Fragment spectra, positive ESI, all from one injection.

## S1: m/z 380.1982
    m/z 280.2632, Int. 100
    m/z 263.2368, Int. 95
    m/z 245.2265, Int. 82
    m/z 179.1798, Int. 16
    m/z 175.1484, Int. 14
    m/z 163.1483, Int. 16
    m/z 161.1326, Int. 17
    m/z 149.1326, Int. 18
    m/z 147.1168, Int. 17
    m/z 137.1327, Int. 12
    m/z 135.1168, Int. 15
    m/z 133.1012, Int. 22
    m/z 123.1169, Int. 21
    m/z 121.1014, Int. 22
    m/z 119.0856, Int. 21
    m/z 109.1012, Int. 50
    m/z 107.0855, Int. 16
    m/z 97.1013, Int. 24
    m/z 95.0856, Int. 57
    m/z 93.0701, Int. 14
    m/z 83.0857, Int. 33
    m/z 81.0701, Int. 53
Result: Small ions: 163.1483 C12H19+, 161.1326 C12H17+, 149.1326 C11H17+, 147.1168 C11H15+, 137.1327 C10H17+, 135.1168 C10H15+, 133.1012 C10H13+, 123.1169 C9H15+, 121.1014 C9H13+, 119.0856 C9H11+, 109.1012 C8H13+, 107.0855 C8H11+, 97.1013 C7H13+, 95.0856 C7H11+, 93.0701 C7H9+, 83.0857 C6H11+, 81.0701 C6H9+. It comes off at 10.4 min.

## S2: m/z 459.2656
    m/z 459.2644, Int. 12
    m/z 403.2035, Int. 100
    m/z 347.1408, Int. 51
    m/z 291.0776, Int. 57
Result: Unassigned. It comes off at 10.8 min.

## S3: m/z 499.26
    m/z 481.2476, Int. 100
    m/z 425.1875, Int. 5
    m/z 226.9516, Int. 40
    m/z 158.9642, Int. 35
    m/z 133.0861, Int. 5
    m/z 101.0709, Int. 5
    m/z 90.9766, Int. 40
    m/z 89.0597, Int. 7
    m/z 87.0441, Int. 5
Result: Small ions: 133.0861 C6H13O3+, 101.0709 C4H9N2O+, 89.0597 C4H9O2+. It comes off at 10.9 min.

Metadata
Source given for the study: environmental samples
Acquired on: Q Exactive
Study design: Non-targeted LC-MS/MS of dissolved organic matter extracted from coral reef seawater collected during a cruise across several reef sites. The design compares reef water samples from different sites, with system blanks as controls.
Run details: extract: PPL solid phase extraction; material: coral reef seawater dissolved organic matter; setting: coral reef
Title: Coral Reef DOM - HRAMP
MassIVE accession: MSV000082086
